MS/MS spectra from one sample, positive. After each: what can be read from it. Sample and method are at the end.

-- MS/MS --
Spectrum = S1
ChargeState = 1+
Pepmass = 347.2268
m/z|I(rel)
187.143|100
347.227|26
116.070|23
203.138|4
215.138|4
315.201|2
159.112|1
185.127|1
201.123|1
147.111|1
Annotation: Ranked ion formulas (unconfirmed): C15H31N4O5+ 0.82. Top candidate: [M+H]+ of C15H30N4O5. Assuming C15H31N4O5+: fragment formulas: 215.138 C10H19N2O3+, 203.138 C9H19N2O3+, 187.143 C9H19N2O2+, 116.070 C5H10NO2+. It comes off at 3.9 min.

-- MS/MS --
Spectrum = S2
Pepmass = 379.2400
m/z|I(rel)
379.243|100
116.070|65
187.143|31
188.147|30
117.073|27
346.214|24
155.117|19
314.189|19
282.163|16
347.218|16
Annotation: Fragments with one fitting formula: 116.070 C5H10NO2+. Ranked ion formulas (unconfirmed): C21H35N2O2S+ 0.19. It comes off at 3.9 min.

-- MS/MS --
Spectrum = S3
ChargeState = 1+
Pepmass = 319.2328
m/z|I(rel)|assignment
187.143|100|C9H19N2O2+
116.070|23|C5H10NO2+
319.233|17|precursor
Annotation: Ion C14H31N4O4+, likely [M+H]+ of C14H30N4O4; structure open. (p = 0.86). It comes off at 4.0 min.
Ranked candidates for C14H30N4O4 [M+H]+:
  COC(=O)NCCCNCCCCNCCCNC(=O)OC (in silico) 0.20
  not listed 0.80

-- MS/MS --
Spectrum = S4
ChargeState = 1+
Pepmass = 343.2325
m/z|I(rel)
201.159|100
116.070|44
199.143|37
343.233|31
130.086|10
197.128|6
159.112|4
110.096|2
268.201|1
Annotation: Ranked ion formulas (unconfirmed): C16H31N4O4+ 0.72. Top candidate: [M+H]+ of C16H30N4O4. Assuming C16H31N4O4+: main product ions: 201.159 C10H21N2O2+, 199.143 C10H19N2O2+, 197.128 C10H17N2O2+, 130.086 C6H12NO2+, 116.070 C5H10NO2+. It comes off at 4.0 min.

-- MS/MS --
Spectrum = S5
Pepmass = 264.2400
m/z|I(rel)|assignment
264.242|100|precursor
193.169|43|C12H21N2+
191.154|6|C12H19N2+
116.070|2|
231.153|2|
232.155|1|
117.074|1|
164.130|1|
219.185|1|
118.074|1|
Annotation: Best ion formula, uncertain: C16H30N3+. (p = 0.75). It comes off at 4.0 min.

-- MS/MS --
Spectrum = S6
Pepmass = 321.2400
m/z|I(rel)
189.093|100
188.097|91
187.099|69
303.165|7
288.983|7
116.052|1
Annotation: Best ion formula, uncertain: C20H33O3+. This scan alone may not settle the call. Much of the strong signal is not assigned to this ion. It comes off at 4.2 min.

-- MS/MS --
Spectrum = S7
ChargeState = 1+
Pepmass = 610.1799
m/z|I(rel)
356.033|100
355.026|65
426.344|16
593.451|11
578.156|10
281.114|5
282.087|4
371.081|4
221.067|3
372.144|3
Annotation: Likely siloxane background ion. This scan alone may not settle the call. (p = 0.93). It comes off at 4.2 min.

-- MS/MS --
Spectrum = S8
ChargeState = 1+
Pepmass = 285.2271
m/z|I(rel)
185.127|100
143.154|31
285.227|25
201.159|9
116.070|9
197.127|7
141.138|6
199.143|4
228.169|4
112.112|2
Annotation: Ranked ion formulas (unconfirmed): C14H29N4O2+ 0.69. Top candidate: [M+H]+ of C14H28N4O2. Assuming C14H29N4O2+: fragments: 228.169 C11H22N3O2+, 201.159 C10H21N2O2+, 199.143 C10H19N2O2+, 197.127 C10H17N2O2+, 185.127 C9H17N2O2+, 143.154 C8H19N2+, 141.138 C8H17N2+, 116.070 C5H10NO2+. It comes off at 4.3 min.

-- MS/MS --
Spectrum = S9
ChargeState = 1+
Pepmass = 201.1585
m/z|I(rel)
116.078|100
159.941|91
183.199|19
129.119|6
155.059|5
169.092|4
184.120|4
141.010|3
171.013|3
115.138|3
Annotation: Best ion formula, uncertain: C10H21N2O2+. This scan alone may not settle the call. Much of the strong signal is not assigned to this ion. It comes off at 4.3 min.

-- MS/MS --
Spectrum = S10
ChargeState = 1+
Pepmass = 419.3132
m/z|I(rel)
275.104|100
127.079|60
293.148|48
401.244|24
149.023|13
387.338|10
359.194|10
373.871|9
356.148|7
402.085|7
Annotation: Best ion formula, uncertain: C26H43O4+. This scan alone may not settle the call. Much of the strong signal is not assigned to this ion. It comes off at 4.4 min.

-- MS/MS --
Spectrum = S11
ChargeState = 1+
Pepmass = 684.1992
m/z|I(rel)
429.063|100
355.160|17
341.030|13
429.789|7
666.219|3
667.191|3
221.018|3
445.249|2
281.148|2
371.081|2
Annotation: Likely siloxane background ion. This scan alone may not settle the call. (p = 0.93). It comes off at 4.4 min.

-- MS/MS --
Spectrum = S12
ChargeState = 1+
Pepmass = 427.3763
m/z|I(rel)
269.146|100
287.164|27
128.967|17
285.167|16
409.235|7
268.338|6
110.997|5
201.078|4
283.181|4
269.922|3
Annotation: Composition C26H51O4+; not identified further. This scan alone may not settle the call. Much of the strong signal is not assigned to this ion. It comes off at 4.5 min.

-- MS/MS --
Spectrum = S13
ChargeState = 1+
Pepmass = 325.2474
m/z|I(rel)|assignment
273.183|100|
255.173|52|
291.193|41|
290.210|37|C18H28NO2+
272.199|33|C18H26NO+
175.111|28|C12H15O+
147.116|28|C11H15+
237.163|25|
135.116|25|C10H15+
161.095|24|C11H13O+
Annotation: Best ion formula, uncertain: C18H33N2O3+. This scan alone may not settle the call. (p = 0.68). It comes off at 4.5 min.

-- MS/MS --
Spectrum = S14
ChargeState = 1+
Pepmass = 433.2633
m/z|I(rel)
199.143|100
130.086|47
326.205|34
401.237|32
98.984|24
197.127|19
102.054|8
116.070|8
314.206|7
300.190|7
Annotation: Losses from the precursor: CH4O to 401.237. Fragments with one fitting formula: 116.070 C5H10NO2+, 102.054 C4H8NO2+. Ranked ion formulas (unconfirmed): C19H37N4O7+ 0.14. It comes off at 4.5 min.

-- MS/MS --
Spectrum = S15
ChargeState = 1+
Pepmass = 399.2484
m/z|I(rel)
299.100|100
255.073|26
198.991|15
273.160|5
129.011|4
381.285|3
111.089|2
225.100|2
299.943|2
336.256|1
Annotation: Composition C18H40O7P+; not identified further. This scan alone may not settle the call. Much of the strong signal is not assigned to this ion. It comes off at 4.6 min.

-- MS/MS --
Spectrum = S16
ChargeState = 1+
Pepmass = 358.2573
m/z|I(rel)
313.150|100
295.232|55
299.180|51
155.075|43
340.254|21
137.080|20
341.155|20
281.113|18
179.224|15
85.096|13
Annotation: Best ion formula, uncertain: C19H36NO5+. This scan alone may not settle the call. Much of the strong signal is not assigned to this ion. It comes off at 4.7 min.

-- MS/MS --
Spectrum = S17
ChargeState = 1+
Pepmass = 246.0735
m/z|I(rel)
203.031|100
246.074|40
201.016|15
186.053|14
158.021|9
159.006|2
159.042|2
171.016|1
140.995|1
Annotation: Losses from the precursor: C2H7N to 201.016, C2H4O2 to 186.053. It comes off at 4.7 min.

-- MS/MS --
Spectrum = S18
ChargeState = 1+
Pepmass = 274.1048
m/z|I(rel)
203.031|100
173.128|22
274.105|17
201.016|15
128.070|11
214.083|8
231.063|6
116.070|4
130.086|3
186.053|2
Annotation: Fragments with one fitting formula: 128.070 C6H10NO2+. It comes off at 4.8 min.

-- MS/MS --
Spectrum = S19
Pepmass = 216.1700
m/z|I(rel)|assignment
110.096|100|C7H12N+
185.127|99|C9H17N2O2+
216.170|77|precursor
116.070|62|C5H10NO2+
147.112|38|C6H15N2O2+
141.138|36|C8H17N2+
128.070|11|C6H10NO2+
199.143|10|C10H19N2O2+
187.143|8|C9H19N2O2+
130.086|8|C6H12NO2+
Annotation: Ion C10H22N3O2+, likely [M+H]+ of C10H21N3O2; structure open. (p = 0.81). It comes off at 4.8 min.

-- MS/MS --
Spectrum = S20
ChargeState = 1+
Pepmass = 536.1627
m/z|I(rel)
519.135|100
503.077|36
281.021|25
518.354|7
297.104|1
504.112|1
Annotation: Likely siloxane background ion. This scan alone may not settle the call. (p = 0.93). It comes off at 4.9 min.

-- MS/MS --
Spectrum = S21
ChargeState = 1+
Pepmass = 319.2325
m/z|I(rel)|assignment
187.143|100|C9H19N2O2+
116.070|22|C5H10NO2+
319.232|15|precursor
Annotation: Ion C14H31N4O4+, likely [M+H]+ of C14H30N4O4; structure open. (p = 0.86). It comes off at 5.0 min.
Ranked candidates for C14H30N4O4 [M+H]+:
  COC(=O)NCCCNCCCCNCCCNC(=O)OC (in silico) 0.20
  not listed 0.80

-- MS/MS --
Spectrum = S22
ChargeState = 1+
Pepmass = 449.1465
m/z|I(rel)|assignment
393.085|100|C15H23O8P2+
337.022|66|C11H15O8P2+
449.147|21|precursor
260.991|18|C5H11O8P2+
147.116|4|
163.016|1|
Annotation: Best ion formula, uncertain: C19H31O8P2+. This scan alone may not settle the call. (p = 0.71). It comes off at 5.0 min.
Ranked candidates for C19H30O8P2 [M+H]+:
  CC(C)(C)c1ccc(OP2(=O)OCC3(COP(=O)(O)OC3)CO2)c(C(C)(C)C)c1 0.32
  not listed 0.68

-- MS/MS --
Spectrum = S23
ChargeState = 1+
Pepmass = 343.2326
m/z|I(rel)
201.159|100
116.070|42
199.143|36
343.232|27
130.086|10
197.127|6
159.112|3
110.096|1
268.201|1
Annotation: Ranked ion formulas (unconfirmed): C16H31N4O4+ 0.66. Top candidate: [M+H]+ of C16H30N4O4. Assuming C16H31N4O4+: main product ions: 201.159 C10H21N2O2+, 199.143 C10H19N2O2+, 197.127 C10H17N2O2+, 130.086 C6H12NO2+, 116.070 C5H10NO2+. It comes off at 5.1 min.

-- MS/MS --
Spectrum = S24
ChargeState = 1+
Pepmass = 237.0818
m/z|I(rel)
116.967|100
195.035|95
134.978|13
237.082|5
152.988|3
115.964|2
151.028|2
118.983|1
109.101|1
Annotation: Probably not a sample metabolite as such: calcium adduct ion, CaC8H21O3S+. (p = 0.93). It comes off at 5.2 min.

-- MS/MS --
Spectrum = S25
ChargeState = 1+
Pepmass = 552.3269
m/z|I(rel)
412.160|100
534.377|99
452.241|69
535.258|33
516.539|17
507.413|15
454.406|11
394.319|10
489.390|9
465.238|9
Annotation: Composition C26H51NO9P+; not identified further. This scan alone may not settle the call. Much of the strong signal is not assigned to this ion. It comes off at 5.2 min.

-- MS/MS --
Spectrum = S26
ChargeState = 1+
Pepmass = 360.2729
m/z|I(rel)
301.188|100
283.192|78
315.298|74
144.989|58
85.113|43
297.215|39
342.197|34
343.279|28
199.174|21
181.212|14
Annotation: Best ion formula, uncertain: C19H38NO5+. This scan alone may not settle the call. Much of the strong signal is not assigned to this ion. It comes off at 5.3 min.

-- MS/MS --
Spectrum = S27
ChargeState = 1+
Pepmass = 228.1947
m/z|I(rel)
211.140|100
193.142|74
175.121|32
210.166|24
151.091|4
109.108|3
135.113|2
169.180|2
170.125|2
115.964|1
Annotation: Best ion formula, uncertain: C13H26NO2+. This scan alone may not settle the call. Much of the strong signal is not assigned to this ion. It comes off at 5.3 min.

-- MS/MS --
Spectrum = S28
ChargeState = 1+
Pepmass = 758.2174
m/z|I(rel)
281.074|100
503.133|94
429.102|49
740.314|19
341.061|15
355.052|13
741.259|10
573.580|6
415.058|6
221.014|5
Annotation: Likely siloxane background ion. This scan alone may not settle the call. (p = 0.93). It comes off at 5.4 min.

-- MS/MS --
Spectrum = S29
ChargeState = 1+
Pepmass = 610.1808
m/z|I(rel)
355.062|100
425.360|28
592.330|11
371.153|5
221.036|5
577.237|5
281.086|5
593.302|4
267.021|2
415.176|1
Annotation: Likely siloxane background ion. This scan alone may not settle the call. (p = 0.93). It comes off at 5.5 min.

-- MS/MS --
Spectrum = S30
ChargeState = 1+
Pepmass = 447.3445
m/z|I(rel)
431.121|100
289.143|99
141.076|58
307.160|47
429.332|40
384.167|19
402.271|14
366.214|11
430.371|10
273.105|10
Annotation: Best ion formula, uncertain: C28H47O4+. Much of the strong signal is not assigned to this ion. It comes off at 5.5 min.

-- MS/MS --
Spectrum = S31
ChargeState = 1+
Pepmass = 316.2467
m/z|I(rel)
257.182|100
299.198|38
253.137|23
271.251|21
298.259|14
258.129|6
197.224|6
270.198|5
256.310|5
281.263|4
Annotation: Best ion formula, uncertain: C17H34NO4+. Much of the strong signal is not assigned to this ion. It comes off at 5.5 min.

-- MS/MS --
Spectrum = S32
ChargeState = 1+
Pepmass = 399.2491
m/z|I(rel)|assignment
299.126|100|C11H24O7P+
199.039|14|
255.137|10|
299.751|4|
381.357|2|
273.173|2|
128.980|2|
Annotation: Likely Tri(butoxyethyl)phosphate, CCCCOCCOP(=O)(OCCOCCCC)OCCOCCCC (C18H39O7P, [M+H]+). This scan alone may not settle the call. (p = 0.85). It comes off at 5.6 min.
Ranked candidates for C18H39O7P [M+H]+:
  Tri(butoxyethyl)phosphate, CCCCOCCOP(=O)(OCCOCCCC)OCCOCCCC 0.85
  not listed 0.15

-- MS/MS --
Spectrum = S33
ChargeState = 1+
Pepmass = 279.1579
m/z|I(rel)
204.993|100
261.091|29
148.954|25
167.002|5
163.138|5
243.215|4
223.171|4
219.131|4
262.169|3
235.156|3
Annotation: Best ion formula, uncertain: C16H23O4+. This scan alone may not settle the call. Much of the strong signal is not assigned to this ion. It comes off at 5.7 min.

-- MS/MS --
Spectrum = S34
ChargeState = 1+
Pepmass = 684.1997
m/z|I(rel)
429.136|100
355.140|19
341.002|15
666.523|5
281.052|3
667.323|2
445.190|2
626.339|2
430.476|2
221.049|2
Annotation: Likely siloxane background ion. This scan alone may not settle the call. (p = 0.93). It comes off at 5.7 min.

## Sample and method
Organism: Mus musculus
MS platform: LTQ Orbitrap Velos
Study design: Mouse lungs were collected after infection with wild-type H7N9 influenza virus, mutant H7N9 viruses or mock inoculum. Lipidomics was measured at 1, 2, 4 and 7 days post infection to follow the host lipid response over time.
Material: lung
Method: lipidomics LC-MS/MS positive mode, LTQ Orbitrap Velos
Time: 1 days
Data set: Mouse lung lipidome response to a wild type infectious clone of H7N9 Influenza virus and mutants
